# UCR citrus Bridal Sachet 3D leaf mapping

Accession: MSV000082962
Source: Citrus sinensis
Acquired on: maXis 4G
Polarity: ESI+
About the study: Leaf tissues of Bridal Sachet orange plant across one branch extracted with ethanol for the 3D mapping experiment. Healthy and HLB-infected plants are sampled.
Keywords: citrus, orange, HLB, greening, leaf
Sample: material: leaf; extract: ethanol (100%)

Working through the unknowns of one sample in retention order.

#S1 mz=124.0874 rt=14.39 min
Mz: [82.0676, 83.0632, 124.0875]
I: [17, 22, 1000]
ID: The ion is C6H10N3+. A better scan would help confirm this.

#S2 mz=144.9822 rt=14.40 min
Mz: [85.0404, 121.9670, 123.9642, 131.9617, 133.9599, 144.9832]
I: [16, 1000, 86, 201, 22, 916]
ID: Likely inorganic or metal-containing ion.

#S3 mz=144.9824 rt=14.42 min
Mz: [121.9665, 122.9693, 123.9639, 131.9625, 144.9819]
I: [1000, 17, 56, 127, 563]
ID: Likely inorganic or metal-containing ion. A better scan would help confirm this.

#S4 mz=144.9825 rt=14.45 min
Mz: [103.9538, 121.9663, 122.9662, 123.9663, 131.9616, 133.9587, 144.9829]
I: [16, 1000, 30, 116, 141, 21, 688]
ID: Likely inorganic or metal-containing ion. A better scan would help confirm this.

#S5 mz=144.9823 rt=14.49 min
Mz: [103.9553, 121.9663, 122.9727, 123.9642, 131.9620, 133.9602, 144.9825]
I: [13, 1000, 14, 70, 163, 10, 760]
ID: Likely inorganic or metal-containing ion.

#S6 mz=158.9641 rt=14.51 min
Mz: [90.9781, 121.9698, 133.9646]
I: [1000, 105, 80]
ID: Probably not a sample metabolite as such: salt cluster ion, C2H2O4Na3+. A better scan would help confirm this.

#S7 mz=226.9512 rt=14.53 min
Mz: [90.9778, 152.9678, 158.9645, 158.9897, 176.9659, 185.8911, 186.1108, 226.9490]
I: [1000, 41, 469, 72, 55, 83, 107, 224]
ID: Probably not a sample metabolite as such: salt cluster ion, C3HO4F3Na3+.

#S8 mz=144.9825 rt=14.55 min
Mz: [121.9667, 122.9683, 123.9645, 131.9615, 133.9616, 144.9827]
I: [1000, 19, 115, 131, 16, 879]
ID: Likely inorganic or metal-containing ion. A better scan would help confirm this.

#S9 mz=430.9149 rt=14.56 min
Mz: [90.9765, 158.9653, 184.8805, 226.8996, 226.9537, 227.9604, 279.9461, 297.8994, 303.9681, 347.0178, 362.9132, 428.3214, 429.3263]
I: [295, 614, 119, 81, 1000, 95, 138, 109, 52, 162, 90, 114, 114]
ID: Likely inorganic or metal-containing ion.

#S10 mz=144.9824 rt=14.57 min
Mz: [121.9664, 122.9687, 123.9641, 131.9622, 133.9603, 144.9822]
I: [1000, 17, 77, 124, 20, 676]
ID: Likely inorganic or metal-containing ion. A better scan would help confirm this.

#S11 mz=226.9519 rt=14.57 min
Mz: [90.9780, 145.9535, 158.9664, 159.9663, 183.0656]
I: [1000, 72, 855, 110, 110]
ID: Likely inorganic or metal-containing ion.

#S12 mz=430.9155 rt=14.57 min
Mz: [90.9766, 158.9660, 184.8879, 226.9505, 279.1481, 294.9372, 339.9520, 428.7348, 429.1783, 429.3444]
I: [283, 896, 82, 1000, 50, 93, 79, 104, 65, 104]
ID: Likely inorganic or metal-containing ion.

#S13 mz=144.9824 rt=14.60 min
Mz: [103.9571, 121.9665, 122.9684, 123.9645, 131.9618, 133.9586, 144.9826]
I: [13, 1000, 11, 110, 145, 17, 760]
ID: Likely inorganic or metal-containing ion. A better scan would help confirm this.

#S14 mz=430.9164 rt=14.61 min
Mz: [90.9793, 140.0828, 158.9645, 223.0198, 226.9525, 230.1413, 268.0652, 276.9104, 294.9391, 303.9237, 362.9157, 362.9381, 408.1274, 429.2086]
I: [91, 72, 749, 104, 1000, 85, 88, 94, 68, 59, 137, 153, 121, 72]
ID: Likely inorganic or metal-containing ion.

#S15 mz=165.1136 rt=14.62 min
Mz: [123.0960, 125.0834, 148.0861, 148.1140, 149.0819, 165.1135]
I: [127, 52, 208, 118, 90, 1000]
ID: Likely formula C8H12N4 ([M+H]+, ion C8H13N4+).
Structure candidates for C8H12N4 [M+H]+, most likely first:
  27% 5,6,7,8-tetrahydroquinazoline-2,4-diamine, Nc1nc(N)c2c(n1)CCCC2
  5% 5,5-dimethyl-6,7-dihydropyrrolo[2,3-d]pyrimidin-2-amine, CC1(C)CNc2nc(N)ncc21
  5% 5-methyl-6,7-dihydro-5H-cyclopenta[d]pyrimidine-2,4-diamine, CC1CCc2nc(N)nc(N)c21
  63% none of these
Annotated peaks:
  148.0861: C8H10N3+ (loss of NH3)
  149.0819: C7H9N4+ (loss of CH4)
  165.1135: precursor

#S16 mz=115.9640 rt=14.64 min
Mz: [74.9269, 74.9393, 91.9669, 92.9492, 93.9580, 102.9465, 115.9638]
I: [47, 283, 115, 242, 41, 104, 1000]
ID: Likely inorganic or metal-containing ion.

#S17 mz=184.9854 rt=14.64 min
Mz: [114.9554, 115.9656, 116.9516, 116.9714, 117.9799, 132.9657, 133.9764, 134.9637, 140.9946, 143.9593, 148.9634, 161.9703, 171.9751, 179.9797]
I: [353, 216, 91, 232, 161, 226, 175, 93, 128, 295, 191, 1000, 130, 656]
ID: Likely inorganic or metal-containing ion. A better scan would help confirm this.

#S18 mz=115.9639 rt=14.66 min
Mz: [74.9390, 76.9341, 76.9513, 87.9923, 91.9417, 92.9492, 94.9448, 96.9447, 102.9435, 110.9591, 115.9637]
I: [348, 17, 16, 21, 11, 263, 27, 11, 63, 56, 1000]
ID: Likely inorganic or metal-containing ion.

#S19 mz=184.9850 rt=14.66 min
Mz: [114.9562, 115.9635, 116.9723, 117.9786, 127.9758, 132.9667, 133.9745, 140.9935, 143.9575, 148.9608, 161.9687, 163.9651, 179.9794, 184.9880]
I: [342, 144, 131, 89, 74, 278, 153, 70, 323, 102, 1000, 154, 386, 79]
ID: Likely inorganic or metal-containing ion.

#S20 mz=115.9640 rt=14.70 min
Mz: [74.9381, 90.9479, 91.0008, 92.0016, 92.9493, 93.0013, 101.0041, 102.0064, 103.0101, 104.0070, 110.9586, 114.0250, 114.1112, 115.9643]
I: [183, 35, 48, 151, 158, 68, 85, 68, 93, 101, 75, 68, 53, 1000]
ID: Likely inorganic or metal-containing ion. A better scan would help confirm this.

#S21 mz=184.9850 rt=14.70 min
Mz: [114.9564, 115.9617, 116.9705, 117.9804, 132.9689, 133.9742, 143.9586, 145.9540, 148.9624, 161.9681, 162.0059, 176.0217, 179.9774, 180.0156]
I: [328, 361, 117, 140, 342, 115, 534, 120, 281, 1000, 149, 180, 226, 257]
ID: Likely inorganic or metal-containing ion.

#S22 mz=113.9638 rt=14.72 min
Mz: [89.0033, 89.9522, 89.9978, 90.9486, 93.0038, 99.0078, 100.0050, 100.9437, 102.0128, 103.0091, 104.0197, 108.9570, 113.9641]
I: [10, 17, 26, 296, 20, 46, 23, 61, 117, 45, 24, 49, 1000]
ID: Likely inorganic or metal-containing ion.

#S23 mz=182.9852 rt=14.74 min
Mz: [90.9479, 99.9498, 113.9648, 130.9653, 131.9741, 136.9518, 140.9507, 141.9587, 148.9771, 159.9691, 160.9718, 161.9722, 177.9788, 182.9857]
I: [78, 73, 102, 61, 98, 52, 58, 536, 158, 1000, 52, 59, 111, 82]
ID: Likely inorganic or metal-containing ion.

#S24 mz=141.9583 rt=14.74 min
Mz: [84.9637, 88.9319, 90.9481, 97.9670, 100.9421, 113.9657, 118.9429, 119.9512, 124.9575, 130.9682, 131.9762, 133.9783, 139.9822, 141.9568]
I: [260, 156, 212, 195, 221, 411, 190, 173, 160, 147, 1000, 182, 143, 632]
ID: Likely inorganic or metal-containing ion. A better scan would help confirm this.

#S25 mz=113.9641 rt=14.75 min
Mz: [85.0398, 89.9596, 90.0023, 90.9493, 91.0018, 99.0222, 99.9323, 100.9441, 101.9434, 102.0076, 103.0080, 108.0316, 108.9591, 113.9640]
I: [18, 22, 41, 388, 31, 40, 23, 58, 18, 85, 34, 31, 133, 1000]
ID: Likely inorganic or metal-containing ion.

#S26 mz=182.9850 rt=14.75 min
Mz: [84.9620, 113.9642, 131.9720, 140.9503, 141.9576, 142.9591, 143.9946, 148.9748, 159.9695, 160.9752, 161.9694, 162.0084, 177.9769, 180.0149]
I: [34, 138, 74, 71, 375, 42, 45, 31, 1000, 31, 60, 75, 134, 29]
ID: Likely inorganic or metal-containing ion.

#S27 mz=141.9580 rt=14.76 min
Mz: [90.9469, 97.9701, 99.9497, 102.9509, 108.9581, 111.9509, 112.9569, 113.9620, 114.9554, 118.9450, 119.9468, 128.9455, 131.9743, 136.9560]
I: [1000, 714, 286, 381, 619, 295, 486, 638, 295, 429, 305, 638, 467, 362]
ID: Likely inorganic or metal-containing ion. A better scan would help confirm this.

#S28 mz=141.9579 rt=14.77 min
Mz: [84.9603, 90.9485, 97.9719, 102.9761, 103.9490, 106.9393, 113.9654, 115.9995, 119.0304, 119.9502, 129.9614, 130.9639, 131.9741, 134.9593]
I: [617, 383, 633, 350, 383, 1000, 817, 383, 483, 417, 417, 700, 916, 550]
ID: Likely inorganic or metal-containing ion. A better scan would help confirm this.

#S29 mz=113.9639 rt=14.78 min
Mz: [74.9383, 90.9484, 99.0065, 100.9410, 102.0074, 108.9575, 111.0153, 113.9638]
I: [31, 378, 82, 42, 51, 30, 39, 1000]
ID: Likely inorganic or metal-containing ion.
